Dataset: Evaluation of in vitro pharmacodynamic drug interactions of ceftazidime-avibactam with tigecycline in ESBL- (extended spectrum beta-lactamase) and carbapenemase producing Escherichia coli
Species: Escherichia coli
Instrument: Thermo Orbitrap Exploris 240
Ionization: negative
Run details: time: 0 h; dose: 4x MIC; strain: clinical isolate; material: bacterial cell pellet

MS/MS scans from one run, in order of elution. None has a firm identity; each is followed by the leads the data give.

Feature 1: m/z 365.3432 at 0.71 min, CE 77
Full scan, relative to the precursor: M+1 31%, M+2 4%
[365.3433,999] (C24H45O2- precursor)
[96.9603,37]
[321.3159,34] (C22H41O- (loss of C2H4O))
[283.2643,28] (C18H35O2- (loss of C6H10))
[79.9576,22]
[83.0503,21] (C5H7O-)
[57.0345,14] (C3H5O-)
[102.1306,11]
[95.9523,11]
[335.8264,9]
Assignment: C24H45O2-; most likely C24H46O2 as [M-H]-. No structure assigned. Confidence 0.75.

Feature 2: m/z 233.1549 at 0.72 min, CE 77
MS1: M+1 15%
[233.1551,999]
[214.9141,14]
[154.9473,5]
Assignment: Tentative composition C15H21O2-. This scan alone may not settle the call.

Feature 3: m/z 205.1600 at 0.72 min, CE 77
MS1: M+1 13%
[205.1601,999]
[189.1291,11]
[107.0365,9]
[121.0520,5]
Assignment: C14H21O-; most likely C14H22O as [M-H]-. No structure assigned.
